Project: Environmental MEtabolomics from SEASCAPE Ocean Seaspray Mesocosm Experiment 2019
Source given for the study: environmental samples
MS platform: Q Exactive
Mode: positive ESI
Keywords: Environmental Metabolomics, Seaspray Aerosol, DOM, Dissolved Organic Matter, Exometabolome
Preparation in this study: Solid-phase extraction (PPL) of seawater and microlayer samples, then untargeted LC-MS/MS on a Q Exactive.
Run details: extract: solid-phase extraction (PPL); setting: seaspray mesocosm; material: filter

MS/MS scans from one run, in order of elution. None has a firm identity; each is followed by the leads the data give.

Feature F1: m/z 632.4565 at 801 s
75.044,10000 C3H7O2+
133.086,9766 C6H13O3+
59.049,6055 C3H7O+
57.033,5557 C3H5O+
115.075,4412 C6H11O2+
117.091,2493 C6H13O2+
73.028,1893 C3H5O2+
173.116,1570 C9H17O3+
91.038,1399 C3H7O3+
97.064,1379 C6H9O+
99.080,1202 C6H11O+
373.217,1132
191.128,1055 C9H19O4+
117.054,771 C5H9O3+
113.059,672 C6H9O2+
73.064,582 C4H9O+
69.070,577 C5H9+
85.064,537 C5H9O+
149.022,532 C8H5O3+
175.133,468 C9H19O3+
89.059,466 C4H9O2+
131.069,465 C6H11O3+
Identity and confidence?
Tentatively CC(O)COC(C)COC(C)COC(COCC(C)OCC(C)OC(C)CO)COCC(C)OCC(C)OC(C)CO or a related isomer (C30H62O12, [M+NH4]+). Estimated probability 0.52.

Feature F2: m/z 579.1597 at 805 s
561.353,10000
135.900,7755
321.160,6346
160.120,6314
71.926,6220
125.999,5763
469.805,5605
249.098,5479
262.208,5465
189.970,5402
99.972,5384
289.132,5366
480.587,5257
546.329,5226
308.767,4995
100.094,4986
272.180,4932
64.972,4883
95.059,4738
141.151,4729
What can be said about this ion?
Ion formula probably C36H30NaO2P2+. Another ion of the same compound would help confirm this.

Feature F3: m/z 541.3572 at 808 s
117.054,10000 C5H9O3+
59.049,5962 C3H7O+
381.176,729
174.197,725
116.117,687
480.859,670
133.844,654
152.845,650
78.958,648
218.998,628 C3H7O11+
389.335,617
121.037,615
450.547,609
278.970,605
260.263,576
217.883,572
267.911,566
201.048,557
53.079,555
80.056,547
53.982,525
What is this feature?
Ion formula probably C26H53O11+. Estimated probability 0.61.
Possible structures for C26H52O11 [M+H]+ (probability): CCCCCCCOCCOCCOCCOCCOCCOCCOCCOCCOCC(=O)OC (11%); other (89%)

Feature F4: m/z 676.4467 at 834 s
199.133,10000 C11H19O3+
213.148,1660 C12H21O3+
200.136,1038
109.101,789 C8H13+
89.059,547 C4H9O2+
225.148,429 C13H21O3+
What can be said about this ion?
C31H66NO14+; most likely C31H62O14 as [M+NH4]+. No structure assigned. Estimated probability 0.76.

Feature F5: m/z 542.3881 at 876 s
89.059,10000 C4H9O2+
133.086,9292 C6H13O3+
103.039,3840 C4H7O3+
225.185,1908 C14H25O2+
177.112,1512 C8H17O4+
163.148,1398 C12H19+
87.044,1216 C4H7O2+
107.070,908 C4H11O3+
59.049,817 C3H7O+
131.070,798 C6H11O3+
181.158,686 C12H21O+
111.116,569 C8H15+
175.096,533 C8H15O4+
147.065,483 C6H11O4+
101.059,480 C5H9O2+
97.101,472 C7H13+
327.199,440
Which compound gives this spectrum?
C26H56NO10+; most likely C26H52O10 as [M+NH4]+. No structure assigned. Estimated probability 0.89.

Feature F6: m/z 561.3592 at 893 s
561.361,10000 C27H54NaO10+ (precursor)
363.162,529 C14H28NaO9+
503.318,82 C24H48NaO9+ loss of C3H6O
364.164,81
305.157,55 C12H26NaO7+
What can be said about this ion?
Ion formula probably C27H54NaO10+. Another ion of the same compound would help confirm this. Estimated probability 0.74.

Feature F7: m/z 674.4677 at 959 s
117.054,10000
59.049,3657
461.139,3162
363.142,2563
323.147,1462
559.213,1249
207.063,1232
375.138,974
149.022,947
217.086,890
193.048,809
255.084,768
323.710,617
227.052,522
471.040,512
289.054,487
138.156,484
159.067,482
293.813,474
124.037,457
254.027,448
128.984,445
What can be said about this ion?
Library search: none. No confident formula. Small ions: 117.054 C5H9O3+, 59.049 C3H7O+.

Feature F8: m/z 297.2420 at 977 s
209.190,10000 C14H25O+ loss of C4H8O2
149.023,7046
122.071,3538
153.127,3035 C10H17O+
135.116,2590 C10H15+
167.143,1523 C11H19O+
95.085,1196 C7H11+
100.076,1106
107.085,934 C8H11+
125.095,869 C8H13O+
109.101,858 C8H13+
89.059,833
223.074,828
111.080,785 C7H11O+
121.100,785 C9H13+
297.241,726 C18H33O3+ (precursor)
83.085,678 C6H11+
97.064,668 C6H9O+
191.179,607 C14H23+
151.111,543 C10H15O+
81.069,533 C6H9+
93.069,520 C7H9+
Best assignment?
C18H33O3+; most likely C18H32O3 as [M+H]+. No structure assigned. Estimated probability 0.87.

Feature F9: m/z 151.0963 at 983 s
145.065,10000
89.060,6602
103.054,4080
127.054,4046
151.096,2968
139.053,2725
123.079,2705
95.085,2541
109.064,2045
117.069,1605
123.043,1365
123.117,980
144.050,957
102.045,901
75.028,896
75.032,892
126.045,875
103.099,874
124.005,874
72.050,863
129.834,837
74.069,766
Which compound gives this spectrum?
Composition C6H15O4+; not identified further.

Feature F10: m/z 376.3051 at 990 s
135.117,10000 C10H15+
95.085,2639 C7H11+
151.096,2460 C6H15O4+
107.085,2343 C8H11+
109.101,2150 C8H13+
121.101,2111 C9H13+
153.127,1981 C10H17O+
89.059,1870
149.132,1212 C11H17+
97.064,840 C6H9O+
93.070,827 C7H9+
83.085,711 C6H11+
209.189,700
191.180,692 C14H23+
133.086,549
125.096,535 C8H13O+
69.069,451 C5H9+
Identity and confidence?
C20H42NO5+; most likely C20H38O5 as [M+NH4]+. No structure assigned. Estimated probability 0.89.

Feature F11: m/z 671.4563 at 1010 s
131.070,10000 C6H11O3+
59.049,6626 C3H7O+
103.075,1948 C5H11O2+
117.091,859 C6H13O2+
149.023,515 C8H5O3+
What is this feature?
Ion formula probably C33H67O13+. Another ion of the same compound would help confirm this. Estimated probability 0.86.

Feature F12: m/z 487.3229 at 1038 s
487.323,10000 C24H48NaO8+ (precursor)
149.023,941 C8H5O3+
445.276,454 C21H42NaO8+ loss of C3H6
235.096,249
253.106,227
217.086,174
69.070,119 C5H9+
444.264,85
383.112,83
401.121,77
321.169,77
167.034,60 C8H7O4+
446.279,54
Annotation?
Composition C24H48NaO8+; not identified further. This scan alone may not settle the call. Estimated probability 0.96.
Possible structures for C24H48O8 [M+Na]+ (probability): CCCCCCCCC(=O)OCCOCCOCCOCCOCCOCCOC(C)C (7%); C=CCOCCOCCOCCOCCOCCOCCOCCOCCCCCCC (4%); C=CCOCC(C)OCC(C)OCC(C)OCC(C)OCC(C)OCC(C)OCC(C)O (in silico) (3%); other (86%)

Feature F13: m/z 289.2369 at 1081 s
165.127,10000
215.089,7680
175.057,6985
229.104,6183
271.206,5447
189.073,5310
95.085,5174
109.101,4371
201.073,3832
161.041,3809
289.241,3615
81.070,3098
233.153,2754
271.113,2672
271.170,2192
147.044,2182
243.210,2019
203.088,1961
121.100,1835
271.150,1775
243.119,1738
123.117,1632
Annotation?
Ion formula probably C16H33O4+. The call may need more than this one scan.

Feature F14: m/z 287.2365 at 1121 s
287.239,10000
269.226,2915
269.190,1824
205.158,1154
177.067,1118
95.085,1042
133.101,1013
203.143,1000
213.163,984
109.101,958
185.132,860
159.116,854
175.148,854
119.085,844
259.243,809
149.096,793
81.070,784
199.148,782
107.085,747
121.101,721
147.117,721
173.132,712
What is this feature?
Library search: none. No confident formula. Mass differences fit H2O to 269.226. Small ions: 173.132 C13H17+, 159.116 C12H15+, 149.096 C10H13O+, 147.117 C11H15+, 133.101 C10H13+, 121.101 C9H13+, 119.085 C9H11+, 109.101 C8H13+, 107.085 C8H11+, 95.085 C7H11+, 81.070 C6H9+.

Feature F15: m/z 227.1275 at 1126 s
121.065,10000 C8H9O+
100.112,2651
93.069,1900 C7H9+
89.059,1262 C4H9O2+
209.165,997
185.132,729
165.092,679 C10H13O2+ loss of C2H6O2
171.117,593
157.100,575
95.049,498 C6H7O+
91.054,494 C7H7+
143.085,417 C11H11+ loss of CH8O4
Which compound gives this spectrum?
Tentatively 2-[2-(2-phenoxyethoxy)ethoxy]ethanol, OCCOCCOCCOc1ccccc1 or a related isomer (C12H18O4, [M+H]+). Estimated probability 0.51.
Possible structures for C12H18O4 [M+H]+ (probability): 2-[2-(2-phenoxyethoxy)ethoxy]ethanol, OCCOCCOCCOc1ccccc1 (37%); other (63%)

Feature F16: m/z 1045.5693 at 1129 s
1013.545,10000 C53H82NaO17+ loss of CH4O
995.536,5625
771.429,4207
951.529,1168
860.415,931
186.129,863
874.903,681
548.258,656
76.931,651
50.932,636
512.350,631
64.048,607
59.894,587
86.119,575
What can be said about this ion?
Ion formula probably C54H86NaO18+. Estimated probability 0.67.

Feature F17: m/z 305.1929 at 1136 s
305.193,10000 C19H29OS+ (precursor)
217.104,2306 C14H17S+ loss of C5H12O
203.089,2001 C13H15S+
231.120,1604 C15H19S+ loss of C4H10O
189.073,1296 C12H13S+
231.080,1284
175.057,1049 C11H11S+
97.101,760 C7H13+
167.052,745 C9H11OS+
177.073,722 C11H13S+
83.085,699 C6H11+
245.135,676 C16H21S+ loss of C3H8O
191.089,671 C12H15S+
163.057,637 C10H11S+
161.042,554 C10H9S+
205.104,547 C13H17S+
149.042,501 C9H9S+
69.070,497 C5H9+
181.068,394 C10H13OS+
151.057,355 C9H11S+
287.180,315
287.236,308
Annotation?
Ion formula probably C19H29OS+. Estimated probability 0.82.

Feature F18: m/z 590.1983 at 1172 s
106.065,10000 C7H8N+
132.044,9370 C8H6NO+
162.052,4666 C7H7F3N+
412.127,2423 C22H17F3N3O2+
293.089,1532 C15H12F3N2O+
346.135,636 C13H18F6N3O+
513.153,558
89.059,464
What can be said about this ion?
Tentatively O=C(Nc1ccc(Cc2ccc(NC(=O)Nc3ccccc3C(F)(F)F)cc2)cc1)Nc1ccccc1C(F)(F)F or a related isomer (C29H22F6N4O2, [M+NH4]+). Likely class: Benzene and substituted derivatives. Estimated probability 0.51.
Possible structures for C29H22F6N4O2 [M+NH4]+ (probability): O=C(Nc1ccc(Cc2ccc(NC(=O)Nc3ccccc3C(F)(F)F)cc2)cc1)Nc1ccccc1C(F)(F)F (34%); O=C(Nc1ccc(Cc2ccc(NC(=O)Nc3cccc(C(F)(F)F)c3)cc2)cc1)Nc1cccc(C(F)(F)F)c1 (7%); other (59%)

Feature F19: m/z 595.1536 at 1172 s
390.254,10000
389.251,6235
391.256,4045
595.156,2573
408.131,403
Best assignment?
Composition C29H22F6N4NaO2+; not identified further. Another ion of the same compound would help confirm this. Much of the strong signal is not assigned to this ion.

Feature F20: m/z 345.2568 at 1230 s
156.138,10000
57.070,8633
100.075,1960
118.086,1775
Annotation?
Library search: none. No confident formula. Small ions: 156.138 C9H18NO+, 118.086 C5H12NO2+, 100.075 C5H10NO+, 57.070 C4H9+.

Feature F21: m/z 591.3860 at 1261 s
591.385,10000 C32H56NaO8+ (precursor)
331.209,8521 C15H32NaO6+
535.323,2311 C28H48NaO8+ loss of C4H8
Annotation?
Ion formula probably C32H56NaO8+. This scan alone may not settle the call. Estimated probability 0.79.

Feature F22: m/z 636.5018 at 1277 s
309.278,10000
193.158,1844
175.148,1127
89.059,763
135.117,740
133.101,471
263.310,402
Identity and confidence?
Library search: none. Ranked ion formulas (unconfirmed): C38H70NO4S+, score 0.61; C34H70NO9+, score 0.18. If C38H70NO4S+: fragments: 309.278 C20H37O2+, 193.158 C13H21O+, 175.148 C13H19+, 135.117 C10H15+, 133.101 C10H13+.
